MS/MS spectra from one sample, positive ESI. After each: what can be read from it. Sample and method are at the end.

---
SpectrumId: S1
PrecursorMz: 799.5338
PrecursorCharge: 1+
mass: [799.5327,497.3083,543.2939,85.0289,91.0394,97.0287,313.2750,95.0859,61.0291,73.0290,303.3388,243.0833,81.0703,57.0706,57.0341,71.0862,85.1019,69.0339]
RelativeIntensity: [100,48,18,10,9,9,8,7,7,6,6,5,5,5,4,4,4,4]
C45H76NaO10+; most likely C45H76O10 as [M+Na]+. No structure assigned. Confidence 0.71. Retention 12.4 min.
Peak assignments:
57.0341: C3H5O+
57.0706: C4H9+
61.0291: C2H5O2+
69.0339: C4H5O+
71.0862: C5H11+
73.0290: C3H5O2+
81.0703: C6H9+
85.0289: C4H5O2+
85.1019: C6H13+
91.0394: C3H7O3+
95.0859: C7H11+
97.0287: C5H5O2+
313.2750: C19H37O3+
543.2939: C29H44NaO8+
799.5327: precursor

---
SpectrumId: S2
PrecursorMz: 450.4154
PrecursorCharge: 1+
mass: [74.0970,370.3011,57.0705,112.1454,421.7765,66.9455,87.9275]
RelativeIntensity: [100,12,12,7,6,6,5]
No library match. No formula scored well. Retention 12.4 min.

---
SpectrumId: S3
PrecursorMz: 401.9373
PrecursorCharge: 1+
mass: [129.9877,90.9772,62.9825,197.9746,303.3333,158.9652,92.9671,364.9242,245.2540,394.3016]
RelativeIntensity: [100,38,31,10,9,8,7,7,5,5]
Reads as inorganic or metal-containing ion. Confidence 0.80. Retention 12.4 min.

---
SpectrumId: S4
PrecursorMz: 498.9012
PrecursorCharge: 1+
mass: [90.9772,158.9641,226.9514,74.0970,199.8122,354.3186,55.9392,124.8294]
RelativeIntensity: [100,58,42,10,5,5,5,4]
Likely salt cluster ion: C7H3O10F6Na6+. Confidence 0.96. Retention 12.4 min.

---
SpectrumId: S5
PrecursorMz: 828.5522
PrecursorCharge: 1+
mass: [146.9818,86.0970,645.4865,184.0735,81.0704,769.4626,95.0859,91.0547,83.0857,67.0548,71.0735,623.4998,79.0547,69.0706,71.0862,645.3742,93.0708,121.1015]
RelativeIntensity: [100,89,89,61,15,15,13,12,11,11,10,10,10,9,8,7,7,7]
C46H80NNaO8P+; most likely C46H80NO8P as [M+Na]+. No structure assigned. Class: Glycerophospholipids. Confidence 0.82. Retention 12.6 min.
Peak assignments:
67.0548: C5H7+
69.0706: C5H9+
71.0862: C5H11+
79.0547: C6H7+
81.0704: C6H9+
83.0857: C6H11+
86.0970: C5H12N+
91.0547: C7H7+
93.0708: C7H9+
95.0859: C7H11+
121.1015: C9H13+
146.9818: C2H5NaO4P+

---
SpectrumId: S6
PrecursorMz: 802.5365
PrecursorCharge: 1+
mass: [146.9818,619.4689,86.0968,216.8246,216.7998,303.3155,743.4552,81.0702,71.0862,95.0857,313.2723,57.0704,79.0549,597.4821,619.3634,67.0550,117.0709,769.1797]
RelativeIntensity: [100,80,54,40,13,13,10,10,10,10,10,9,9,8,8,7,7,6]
Likely the lipid PC 36:5 (C44H78NO8P, [M+Na]+). Confidence 0.89. Retention 12.6 min.
Peak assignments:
57.0704: C4H9+
67.0550: C5H7+
71.0862: C5H11+
79.0549: C6H7+
81.0702: C6H9+
86.0968: C5H12N+
95.0857: C7H11+
117.0709: C9H9+
146.9818: C2H5NaO4P+
619.4689: C32H69NaO7P+

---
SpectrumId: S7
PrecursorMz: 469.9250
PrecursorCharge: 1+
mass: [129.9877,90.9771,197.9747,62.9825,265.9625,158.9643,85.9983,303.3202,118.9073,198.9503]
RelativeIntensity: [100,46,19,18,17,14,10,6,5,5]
Reads as inorganic or metal-containing ion. Confidence 0.80. Retention 12.6 min.

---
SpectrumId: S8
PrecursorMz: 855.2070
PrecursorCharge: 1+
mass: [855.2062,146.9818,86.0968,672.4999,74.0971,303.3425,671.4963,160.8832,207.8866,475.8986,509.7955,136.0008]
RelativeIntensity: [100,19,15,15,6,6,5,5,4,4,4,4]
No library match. No formula scored well. Retention 12.6 min.

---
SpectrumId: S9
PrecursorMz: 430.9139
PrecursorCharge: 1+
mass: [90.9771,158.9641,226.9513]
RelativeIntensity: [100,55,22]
Likely salt cluster ion: C6H6O12Na7+. Confidence 0.84. Retention 12.6 min.

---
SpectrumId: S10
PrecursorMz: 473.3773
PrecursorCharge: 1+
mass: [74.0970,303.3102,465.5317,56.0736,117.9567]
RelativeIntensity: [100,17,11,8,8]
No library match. Candidate ion formulas, none certain: C26H53N2O3S+, score 0.14. Retention 12.6 min.

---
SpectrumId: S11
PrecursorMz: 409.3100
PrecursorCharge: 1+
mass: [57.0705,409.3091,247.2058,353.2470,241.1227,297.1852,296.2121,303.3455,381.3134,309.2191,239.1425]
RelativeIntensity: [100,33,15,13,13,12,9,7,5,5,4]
C28H41O2+; most likely C28H40O2 as [M+H]+. No structure assigned. Confidence 0.79. Retention 12.8 min.
Structure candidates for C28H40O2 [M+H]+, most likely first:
CC(C)(C)C1=CC(=C2C=C(C(C)(C)C)C(=O)C(C(C)(C)C)=C2)C=C(C(C)(C)C)C1=O (0.48)
CC(C)(C)C1=CC(=C2C=C(C(C)(C)C)C=C(C(C)(C)C)C2=O)C(=O)C(C(C)(C)C)=C1 (0.08)
CC(C)(C)C1=CC(=O)C=C(C(C)(C)C)C1=C1C(C(C)(C)C)=CC(=O)C=C1C(C)(C)C (0.05)
CC(C)(C)C1=CC(=C2C=C(C(C)(C)C)C(=O)C(C(C)(C)C)=C2)C(=O)C(C(C)(C)C)=C1 (0.05)
CC(C)CC1=CC(=C2C=C(C(C)(C)C)C(=O)C(C(C)(C)C)=C2)C=C(CC(C)C)C1=O (0.04)
something else (0.30)
Peak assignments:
57.0705: C4H9+
241.1227: C16H17O2+
247.2058: C17H27O+
297.1852: C20H25O2+
409.3091: precursor

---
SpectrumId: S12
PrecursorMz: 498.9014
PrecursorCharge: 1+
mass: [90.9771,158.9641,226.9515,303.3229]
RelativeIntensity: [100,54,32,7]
Likely salt cluster ion: C7H3O10F6Na6+. Confidence 0.96. Retention 12.8 min.

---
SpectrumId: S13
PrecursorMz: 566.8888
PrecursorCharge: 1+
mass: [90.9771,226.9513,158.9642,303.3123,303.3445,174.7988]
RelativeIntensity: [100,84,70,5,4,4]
Reads as inorganic or metal-containing ion. Confidence 0.80. Retention 12.9 min.

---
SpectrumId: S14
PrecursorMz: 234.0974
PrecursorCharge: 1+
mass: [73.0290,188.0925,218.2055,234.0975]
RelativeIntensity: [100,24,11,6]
C9H16NO6+; most likely C9H15NO6 as [M+H]+. No structure assigned. Confidence 0.77. Retention 13.0 min.
Peak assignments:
73.0290: C3H5O2+
188.0925: C8H14NO4+
234.0975: precursor

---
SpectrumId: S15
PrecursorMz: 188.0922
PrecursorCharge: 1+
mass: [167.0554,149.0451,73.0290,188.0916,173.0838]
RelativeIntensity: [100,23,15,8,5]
Reads as siloxane background ion. Confidence 0.95. Retention 13.0 min.

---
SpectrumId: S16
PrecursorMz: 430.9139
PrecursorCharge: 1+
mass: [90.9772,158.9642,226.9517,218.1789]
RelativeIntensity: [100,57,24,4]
Likely salt cluster ion: C6H6O12Na7+. Confidence 0.84. Retention 13.0 min.

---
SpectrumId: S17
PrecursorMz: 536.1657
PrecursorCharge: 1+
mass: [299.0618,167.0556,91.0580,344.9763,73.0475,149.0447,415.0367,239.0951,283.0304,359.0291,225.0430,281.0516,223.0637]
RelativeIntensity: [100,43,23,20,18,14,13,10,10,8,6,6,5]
Reads as siloxane background ion. Confidence 0.95. Retention 13.0 min.

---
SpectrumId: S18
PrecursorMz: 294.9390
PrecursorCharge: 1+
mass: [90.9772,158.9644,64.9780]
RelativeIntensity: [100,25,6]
Reads as inorganic or metal-containing ion. Confidence 0.80. Retention 13.1 min.

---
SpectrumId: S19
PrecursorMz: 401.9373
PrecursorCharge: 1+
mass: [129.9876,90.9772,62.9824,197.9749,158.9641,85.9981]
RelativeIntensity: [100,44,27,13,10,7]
Reads as inorganic or metal-containing ion. Confidence 0.80. Retention 13.1 min.

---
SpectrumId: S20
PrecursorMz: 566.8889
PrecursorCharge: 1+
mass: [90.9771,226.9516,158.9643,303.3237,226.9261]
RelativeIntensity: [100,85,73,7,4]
Reads as inorganic or metal-containing ion. Confidence 0.80. Retention 13.3 min.

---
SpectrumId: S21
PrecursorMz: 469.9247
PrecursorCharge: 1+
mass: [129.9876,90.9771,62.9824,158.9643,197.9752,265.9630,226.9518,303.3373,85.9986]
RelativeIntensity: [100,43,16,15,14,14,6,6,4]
Reads as inorganic or metal-containing ion. Confidence 0.80. Retention 13.4 min.

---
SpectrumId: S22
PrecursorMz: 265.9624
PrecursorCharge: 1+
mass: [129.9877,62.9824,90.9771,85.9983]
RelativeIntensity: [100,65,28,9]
Reads as inorganic or metal-containing ion. Confidence 0.80. Retention 13.5 min.

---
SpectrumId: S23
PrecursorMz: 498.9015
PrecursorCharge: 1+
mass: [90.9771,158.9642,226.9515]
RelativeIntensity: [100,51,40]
Likely salt cluster ion: C7H3O10F6Na6+. Confidence 0.96. Retention 13.5 min.

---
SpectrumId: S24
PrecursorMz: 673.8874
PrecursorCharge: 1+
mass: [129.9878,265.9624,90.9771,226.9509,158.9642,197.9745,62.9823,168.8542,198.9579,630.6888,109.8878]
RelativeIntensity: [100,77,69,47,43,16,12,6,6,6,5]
Reads as inorganic or metal-containing ion. Confidence 0.80. Retention 13.6 min.

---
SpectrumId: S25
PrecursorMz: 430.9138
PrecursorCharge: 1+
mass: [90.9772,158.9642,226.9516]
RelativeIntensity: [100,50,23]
Likely salt cluster ion: C6H6O12Na7+. Confidence 0.84. Retention 13.6 min.

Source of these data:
MS platform: Q Exactive HF
Study design: Non-targeted LC-MS/MS of dissolved organic matter from kelp forest seawater (solid phase extracts) and of algal extracts from two sites. Water was sampled at benthos and mid-water positions along a series of numbered positions.
Run type: blank
Study: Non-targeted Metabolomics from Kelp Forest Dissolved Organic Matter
